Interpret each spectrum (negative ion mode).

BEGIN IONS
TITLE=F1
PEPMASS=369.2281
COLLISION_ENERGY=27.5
59.014 5 C2H3O2-
61.988 8
69.034 5 C4H5O-
85.030 4
97.030 7 C5H5O2-
123.082 4
125.097 3
136.053 2
142.027 4
161.097 2
163.113 13 C11H15O-
179.108 7 C11H15O2-
195.139 2
207.102 60 C12H15O3-
208.105 5
239.129 100 C13H19O4-
240.133 7
271.155 10 C14H23O5- (C6H10O lost)
369.225 2 C20H33O6- precursor
END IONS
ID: C20H33O6-; most likely C20H34O6 as [M-H]-. No structure assigned. Confidence 0.83.
Chance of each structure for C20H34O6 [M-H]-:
  CCCCCC1OC(C(O)C=CC(O)CC=CCCCC(=O)O)CC1O, p=0.21
  6,15-diketo-13,14-dihydroprostaglandinf1alpha, CCCCCC(=O)CCC1C(O)CC(O)C1CC(=O)CCCCC(=O)O, p=0.08
  not listed, p=0.71

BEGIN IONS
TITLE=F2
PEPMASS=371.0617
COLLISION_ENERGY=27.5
57.035 8 C3H5O-
59.014 7 C2H3O2-
71.014 7 C3H3O2-
72.993 2
85.029 70 C4H5O2-
89.024 4
111.009 3
129.019 6 C5H5O4-
133.014 5 C4H5O5-
135.045 4
147.030 4 C5H7O5-
191.020 26 C6H7O7-
209.030 100 C6H9O8-
210.034 4
END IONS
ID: Tentatively 2-O-caffeoylglucaric acid, O=C(C=Cc1ccc(O)c(O)c1)OC(C(=O)O)C(O)C(O)C(O)C(=O)O (C15H16O11, [M-H]-). Confidence 0.66.
Chance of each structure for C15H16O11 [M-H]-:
  2-O-caffeoylglucaric acid, O=C(C=Cc1ccc(O)c(O)c1)OC(C(=O)O)C(O)C(O)C(O)C(=O)O, p=0.66
  O=C(C=Cc1ccc(O)c(O)c1)OC(=O)C(O)C(O)C(O)C(O)C(=O)O, p=0.07
  not listed, p=0.27

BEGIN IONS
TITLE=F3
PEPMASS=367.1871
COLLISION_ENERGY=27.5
59.014 5 C2H3O2-
61.988 100
66.027 3
79.882 3
100.116 2
145.842 3
166.010 3
172.023 3
END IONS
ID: Tentative composition C18H27N2O6-. Confidence 0.80.

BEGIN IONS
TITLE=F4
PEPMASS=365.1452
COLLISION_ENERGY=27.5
57.034 100 C3H5O-
58.038 2
59.014 73 C2H3O2-
71.014 12 C3H3O2-
73.029 5 C3H5O2-
83.014 4 C4H3O2-
85.029 9 C4H5O2-
89.024 2
99.045 68 C5H7O2-
101.024 34 C4H5O3-
113.024 7 C5H5O3-
125.025 17 C6H5O3-
143.035 3
161.045 5 C6H9O5-
221.103 34 C9H17O6-
263.114 4
365.145 6 C15H25O10- precursor
END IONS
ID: [M-H]- of C15H26O10; a weak lead is CC(C)OC1OC(COC(=O)CC(C)(O)CC(=O)O)C(O)C(O)C1O or something close to it. Class: Saccharolipids. Confidence 0.51.
Chance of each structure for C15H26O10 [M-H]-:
  CC(C)OC1OC(COC(=O)CC(C)(O)CC(=O)O)C(O)C(O)C1O, p=0.26
  CC(C)OC1OC(CO)C(OC(=O)CC(C)(O)CC(=O)O)C(O)C1O, p=0.08
  not listed, p=0.66

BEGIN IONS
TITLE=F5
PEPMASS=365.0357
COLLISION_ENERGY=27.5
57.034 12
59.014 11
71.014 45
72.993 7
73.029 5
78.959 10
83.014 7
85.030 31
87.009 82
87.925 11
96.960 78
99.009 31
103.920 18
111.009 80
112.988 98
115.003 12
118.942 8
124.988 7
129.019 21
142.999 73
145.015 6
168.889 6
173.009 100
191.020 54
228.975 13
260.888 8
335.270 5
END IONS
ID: Formula candidates: C12H13O13- 0.72. If right, neutral C12H14O13, [M-H]-. If C12H13O13-: fragment formulas: 191.020 C6H7O7-, 173.009 C6H5O6-, 145.015 C5H5O5-, 142.999 C5H3O5-, 129.019 C5H5O4-, 115.003 C4H3O4-, 112.988 C4HO4-, 111.009 C5H3O3-, 99.009 C4H3O3-, 87.009 C3H3O3-, 85.030 C4H5O2-, 83.014 C4H3O2-, 73.029 C3H5O2-, 72.993 C2HO3-, 71.014 C3H3O2-, 59.014 C2H3O2-, 57.034 C3H5O-.

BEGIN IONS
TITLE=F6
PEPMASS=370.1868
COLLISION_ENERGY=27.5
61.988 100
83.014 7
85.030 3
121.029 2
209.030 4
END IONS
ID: By mass alone: 83.014 C4H3O2-. Formula candidates: C18H28NO7- 0.84.

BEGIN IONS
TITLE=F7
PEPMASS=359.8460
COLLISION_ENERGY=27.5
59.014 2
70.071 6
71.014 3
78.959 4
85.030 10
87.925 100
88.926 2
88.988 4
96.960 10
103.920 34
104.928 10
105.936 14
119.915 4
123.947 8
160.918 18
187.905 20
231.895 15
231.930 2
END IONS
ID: Likely inorganic or metal-containing ion. Confidence 0.65.

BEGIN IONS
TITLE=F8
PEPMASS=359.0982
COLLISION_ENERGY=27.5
58.006 2
59.014 63 C2H3O2-
71.014 30 C3H3O2-
72.993 2
83.014 2
85.030 8 C4H5O2-
89.024 27 C3H5O3-
95.014 3 C5H3O2-
96.960 4
101.024 16 C4H5O3-
113.024 10 C5H5O3-
119.035 10 C4H7O4-
121.029 7 C7H5O2-
123.009 3
137.024 6 C7H5O3-
138.032 2
139.004 1
139.040 2
153.056 9 C8H9O3-
165.019 2
166.999 3
180.043 2
181.014 5 C8H5O5-
182.022 8 C8H6O5-•
183.029 2
196.038 4
197.045 46 C9H9O5-
198.049 3
211.061 10 C10H11O5-
224.032 3
239.056 29 C11H11O6-
240.060 2
269.067 3 C12H13O7- (C3H6O3 lost)
299.078 5 C13H15O8- (C2H4O2 lost)
344.074 2
359.099 100 C15H19O10- precursor
END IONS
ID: [M-H]- of C15H20O10; a weak lead is COc1cc(C(=O)OCC2OC(O)C(O)C(O)C2O)cc(OC)c1O or something close to it. Confidence 0.64.
Chance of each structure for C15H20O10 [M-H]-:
  COc1cc(C(=O)OCC2OC(O)C(O)C(O)C2O)cc(OC)c1O, p=0.64
  not listed, p=0.36

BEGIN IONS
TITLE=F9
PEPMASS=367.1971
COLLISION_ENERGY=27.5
55.019 3
57.035 5 C3H5O-
59.014 14 C2H3O2-
71.014 4
83.014 14 C4H3O2-
85.030 6 C4H5O2-
99.009 10 C4H3O3-
111.009 5 C5H3O3-
129.019 26 C5H5O4-
133.030 32 C8H5O2-
135.045 9 C8H7O2-
143.035 15 C6H7O4-
145.014 3
161.024 100 C9H5O3-
161.046 3
162.028 6
173.009 20 C6H5O6-
179.035 7 C9H7O4-
205.035 3
307.176 4
335.040 4
END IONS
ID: Tentative composition C16H31O9-. Confidence 0.58.

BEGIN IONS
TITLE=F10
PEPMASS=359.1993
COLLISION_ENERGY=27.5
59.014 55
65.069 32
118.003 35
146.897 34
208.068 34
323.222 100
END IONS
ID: Tentative composition C19H32ClO4-.

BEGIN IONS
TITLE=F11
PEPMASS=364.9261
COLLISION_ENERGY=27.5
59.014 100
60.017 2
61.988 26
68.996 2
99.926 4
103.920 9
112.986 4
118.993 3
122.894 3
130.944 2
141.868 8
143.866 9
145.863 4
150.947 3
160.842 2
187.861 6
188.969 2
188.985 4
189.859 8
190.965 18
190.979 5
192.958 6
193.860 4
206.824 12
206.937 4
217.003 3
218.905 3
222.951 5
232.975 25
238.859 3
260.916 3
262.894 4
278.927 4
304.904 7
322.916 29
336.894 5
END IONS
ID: Likely inorganic or metal-containing ion. Confidence 0.65.

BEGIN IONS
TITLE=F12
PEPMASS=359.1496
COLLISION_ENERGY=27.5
59.014 11 C2H3O2-
85.029 8 C4H5O2-
109.030 35 C6H5O2-
117.035 16 C8H5O-
119.050 25 C8H7O-
121.029 4 C7H5O2- (piece *c1ccc(O)c(OC)c1)
123.007 5
145.030 62 C9H5O2-
147.045 5 C9H7O2-
151.001 17
159.045 19 C10H7O2-
163.040 9 C9H7O3-
173.061 11 C11H9O2-
185.022 4
185.061 6 C12H9O2-
189.055 9 C11H9O3-
194.991 14
199.038 7
203.035 9 C11H7O4-
203.071 5 C12H11O3-
213.056 4 C13H9O3-
227.033 7
231.029 4
240.043 6 C14H8O4-•
241.051 22 C14H9O4-
253.012 6
253.048 7
255.067 14 C15H11O4-
299.092 9
313.107 7
323.079 5
329.103 13 C18H17O6- (C2H6 lost)
341.029 9
343.118 5
344.126 32 C19H20O6-•
359.150 100 C20H23O6- precursor
END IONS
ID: [M-H]- of C20H24O6, probably Isolariciresinol, COc1cc(C2c3cc(O)c(OC)cc3CC(CO)C2CO)ccc1O. Confidence 0.78.
Chance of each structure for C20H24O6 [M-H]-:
  Isolariciresinol, COc1cc(C2c3cc(O)c(OC)cc3CC(CO)C2CO)ccc1O, p=0.78
  COc1cc2c(cc1OC)C(c1ccc(O)c(O)c1)C(CO)C(CO)C2, p=0.06
  COc1cc(C2c3cc(OC)c(O)cc3CC(CO)C2CO)ccc1O, p=0.04
  not listed, p=0.12

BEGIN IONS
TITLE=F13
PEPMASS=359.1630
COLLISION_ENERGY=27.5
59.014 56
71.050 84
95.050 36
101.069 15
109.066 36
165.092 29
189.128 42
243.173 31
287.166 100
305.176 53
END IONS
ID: By mass alone: 109.066 C7H9O-, 95.050 C6H7O-, 71.050 C4H7O-, 59.014 C2H3O2-.

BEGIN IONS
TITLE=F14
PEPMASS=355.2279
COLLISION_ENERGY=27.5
61.988 6
85.029 4 C4H5O2-
122.037 9
135.045 25 C8H7O2-
136.016 2
147.082 4 C10H11O-
149.097 8 C10H13O-
154.028 2
161.097 10 C11H13O-
163.076 3
163.113 56 C11H15O-
164.084 19 C10H12O2-•
164.116 3
165.092 9 C10H13O2-
177.092 74 C11H13O2-
178.100 22 C11H14O2-•
179.108 69 C11H15O2-
180.112 5
187.112 2
191.108 12 C12H15O2-
193.087 9 C11H13O3-
209.031 4
280.146 4
298.157 45 C19H22O3-•
299.161 6
309.221 2
321.187 2
322.195 2
337.177 2
337.217 47 C23H29O2- (H2O lost)
338.220 9
340.204 93
341.207 13
355.228 100 C23H31O3- precursor
END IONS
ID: C23H31O3-; most likely C23H32O3 as [M-H]-. No structure assigned. Confidence 0.99.

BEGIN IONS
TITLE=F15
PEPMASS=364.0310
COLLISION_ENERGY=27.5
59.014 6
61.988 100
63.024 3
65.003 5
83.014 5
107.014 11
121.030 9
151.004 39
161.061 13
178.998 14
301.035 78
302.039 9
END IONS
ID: By mass alone: 59.014 C2H3O2-.

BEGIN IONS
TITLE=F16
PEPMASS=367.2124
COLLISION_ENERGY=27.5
59.014 100 C2H3O2-
END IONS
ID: C20H31O6-; most likely C20H32O6 as [M-H]-. No structure assigned. Confidence 0.73.

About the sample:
Organism listed for the study: Begonia cucullata
Mass spectrometer: Q Exactive
Dataset: Reference metabolome of Begonia cucullata, several tissues, redundant spectra removed
